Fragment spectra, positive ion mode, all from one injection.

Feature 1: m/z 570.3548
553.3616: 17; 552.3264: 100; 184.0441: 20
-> Tentative composition C30H53NO7P+. tR 416 s.

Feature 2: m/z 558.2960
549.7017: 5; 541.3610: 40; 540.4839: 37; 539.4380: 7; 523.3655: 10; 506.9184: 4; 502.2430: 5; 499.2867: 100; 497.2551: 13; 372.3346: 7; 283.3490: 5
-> Tentative composition C26H50KNO7P+. This ion alone may not settle the call. tR 418 s.

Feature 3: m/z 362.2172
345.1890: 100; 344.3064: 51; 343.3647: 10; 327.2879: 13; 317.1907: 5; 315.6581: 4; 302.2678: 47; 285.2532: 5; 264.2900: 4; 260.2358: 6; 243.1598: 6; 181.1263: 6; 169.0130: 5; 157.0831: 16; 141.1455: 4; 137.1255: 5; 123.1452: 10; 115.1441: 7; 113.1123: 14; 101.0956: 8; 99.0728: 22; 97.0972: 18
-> Ion formula C17H32NO7+; adduct and structure open. A better scan would help confirm this. tR 425 s.

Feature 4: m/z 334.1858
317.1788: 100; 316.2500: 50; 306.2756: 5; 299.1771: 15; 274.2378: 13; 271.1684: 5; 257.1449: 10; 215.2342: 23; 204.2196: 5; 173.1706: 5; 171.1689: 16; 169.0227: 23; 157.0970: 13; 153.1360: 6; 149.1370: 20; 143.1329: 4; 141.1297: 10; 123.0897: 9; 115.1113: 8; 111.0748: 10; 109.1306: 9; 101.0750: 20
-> Ion formula C15H28NO7+; adduct and structure open. A better scan would help confirm this. tR 427 s.

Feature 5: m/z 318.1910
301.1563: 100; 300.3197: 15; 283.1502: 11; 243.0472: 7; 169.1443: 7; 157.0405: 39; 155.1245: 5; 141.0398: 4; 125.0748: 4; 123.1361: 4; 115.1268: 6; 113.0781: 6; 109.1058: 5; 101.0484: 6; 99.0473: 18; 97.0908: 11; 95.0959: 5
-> Ion formula C15H28NO6+; adduct and structure open. A better scan would help confirm this. Much of the strong signal is not assigned to this ion. tR 428 s.

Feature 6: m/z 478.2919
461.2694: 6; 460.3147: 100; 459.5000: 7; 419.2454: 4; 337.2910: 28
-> Ion formula C23H45NO7P+; adduct and structure open. A better scan would help confirm this. Much of the strong signal is not assigned to this ion. tR 431 s.

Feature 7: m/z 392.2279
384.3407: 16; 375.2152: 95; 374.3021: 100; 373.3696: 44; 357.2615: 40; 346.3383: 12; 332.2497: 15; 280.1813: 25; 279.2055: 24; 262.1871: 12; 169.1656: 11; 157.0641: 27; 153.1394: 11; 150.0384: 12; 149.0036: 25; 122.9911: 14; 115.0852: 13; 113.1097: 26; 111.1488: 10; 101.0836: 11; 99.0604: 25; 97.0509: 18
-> Tentative composition C18H34NO8+. A better scan would help confirm this. tR 434 s.

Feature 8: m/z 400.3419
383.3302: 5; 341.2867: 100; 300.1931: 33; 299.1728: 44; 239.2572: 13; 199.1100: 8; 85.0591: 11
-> Ion formula C23H46NO4+; adduct and structure open. tR 436 s.

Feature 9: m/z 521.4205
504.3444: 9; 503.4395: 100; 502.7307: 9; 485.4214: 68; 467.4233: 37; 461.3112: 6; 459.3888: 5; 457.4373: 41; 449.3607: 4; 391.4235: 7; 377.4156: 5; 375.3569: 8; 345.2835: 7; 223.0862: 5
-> Tentative composition C32H57O5+. A better scan would help confirm this. tR 444 s.

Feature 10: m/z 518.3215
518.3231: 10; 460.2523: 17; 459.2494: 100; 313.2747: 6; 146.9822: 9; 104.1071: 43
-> Probably LPC 16:0, C24H50NO7P, as [M+Na]+. (p = 0.72). tR 449 s.
Fragment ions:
  104.1071 = C5H14NO+
  146.9822 = C2H5NaO4P+
  313.2747 = C19H37O3+
  459.2494 = C21H41NaO7P+ (loss of C3H9N)
  518.3231 = precursor

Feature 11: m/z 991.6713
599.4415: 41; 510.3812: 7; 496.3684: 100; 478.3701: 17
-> Ion formula C48H101N2O14P2+; adduct and structure open. A better scan would help confirm this. (p = 0.95). tR 452 s.
Fragment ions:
  496.3684 = C25H56NO4P2+
  599.4415 = C29H64N2O8P+

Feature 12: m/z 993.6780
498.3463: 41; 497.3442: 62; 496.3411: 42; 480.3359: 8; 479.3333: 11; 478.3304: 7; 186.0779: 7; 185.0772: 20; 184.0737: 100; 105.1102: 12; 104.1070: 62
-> Tentative composition C48H101N2O14P2+. What was isolated is the M+2 isotope of that ion. (p = 0.76). tR 454 s.

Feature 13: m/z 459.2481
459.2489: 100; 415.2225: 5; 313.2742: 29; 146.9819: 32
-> Tentatively C=COP(=O)(O)OCC(O)COC(=O)CCCCCCCCCCCCCCC or a related isomer (C21H41O7P, [M+Na]+). Likely class: Glycerophospholipids. (p = 0.51). tR 455 s.
Fragment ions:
  146.9819 = C2H5NaO4P+
  313.2742 = C19H37O3+
  415.2225 = C19H37NaO6P+ (loss of C2H4O)
  459.2489 = precursor
Candidates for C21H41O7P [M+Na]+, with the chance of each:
  25% C=COP(=O)(O)OCC(O)COC(=O)CCCCCCCCCCCCCCC
  10% CCCCCCCCCCCCCCCC(=O)OCC(O)COP1(=O)OCCO1 (in silico)
  65% something else

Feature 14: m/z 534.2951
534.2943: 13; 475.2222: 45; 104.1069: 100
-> A weak lead: LPC 16:0, C24H50NO7P, [M+K]+. (p = 0.51). tR 456 s.
Fragment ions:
  104.1069 = C5H14NO+
  475.2222 = C21H41KO7P+ (loss of C3H9N)
  534.2943 = precursor

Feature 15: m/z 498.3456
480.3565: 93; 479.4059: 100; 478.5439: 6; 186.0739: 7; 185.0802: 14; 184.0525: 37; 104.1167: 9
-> Tentative composition C24H51NO7P+. What was isolated is the M+2 isotope of that ion. tR 459 s.

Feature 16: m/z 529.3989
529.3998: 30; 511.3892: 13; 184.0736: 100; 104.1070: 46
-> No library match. Ranked ion formulas (unconfirmed): C32H53N2O4+ (89% of fragment height); C25H58N2O7P+ (100% of fragment height). Top candidate: [M+H]+ of C32H52N2O4. Under C32H53N2O4+: peaks explained: 511.3892 C32H51N2O3+, 104.1070 C5H14NO+. Mass differences fit H2O to 511.3892. tR 461 s.

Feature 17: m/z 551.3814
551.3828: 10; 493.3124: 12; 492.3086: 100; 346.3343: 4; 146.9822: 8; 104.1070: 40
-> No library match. No formula scored well. Mass differences fit C3H9N to 492.3086. By mass alone: 104.1070 C5H14NO+. Commonly read as 104.1070 (choline), though other structures fit. tR 463 s.

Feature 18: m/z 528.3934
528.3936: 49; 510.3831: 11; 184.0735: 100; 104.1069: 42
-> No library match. No formula scored well. Mass differences fit H2O to 510.3831. By mass alone: 104.1069 C5H14NO+. Commonly read as 104.1069 (choline), though other structures fit. tR 465 s.

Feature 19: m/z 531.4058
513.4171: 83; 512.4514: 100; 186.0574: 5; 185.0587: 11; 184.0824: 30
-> Tentative composition C33H55O5+. A better scan would help confirm this. Much of the strong signal is not assigned to this ion. tR 466 s.

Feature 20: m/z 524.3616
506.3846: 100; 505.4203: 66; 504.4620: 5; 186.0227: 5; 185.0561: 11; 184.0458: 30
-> Tentative composition C26H53NO7P+. What was isolated is the M+2 isotope of that ion. tR 467 s.

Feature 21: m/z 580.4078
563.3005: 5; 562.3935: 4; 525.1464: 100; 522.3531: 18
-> Tentative composition C28H59N3O7P+. A better scan would help confirm this. Much of the strong signal is not assigned to this ion. tR 471 s.

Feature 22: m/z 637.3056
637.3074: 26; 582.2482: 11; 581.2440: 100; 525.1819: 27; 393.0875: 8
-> Tentative composition C33H51O8P2+. This ion alone may not settle the call. (p = 0.61). tR 474 s.
Fragment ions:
  393.0875 = C15H23O8P2+
  525.1819 = C25H35O8P2+
  581.2440 = C29H43O8P2+ (loss of C4H8)
  637.3074 = precursor

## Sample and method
Sample origin: Homo sapiens
Mass spectrometer: LTQ Velos ETD
Clinical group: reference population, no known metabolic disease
Material: blood plasma
Method: LC-MS/MS lipidomics positive mode
Project: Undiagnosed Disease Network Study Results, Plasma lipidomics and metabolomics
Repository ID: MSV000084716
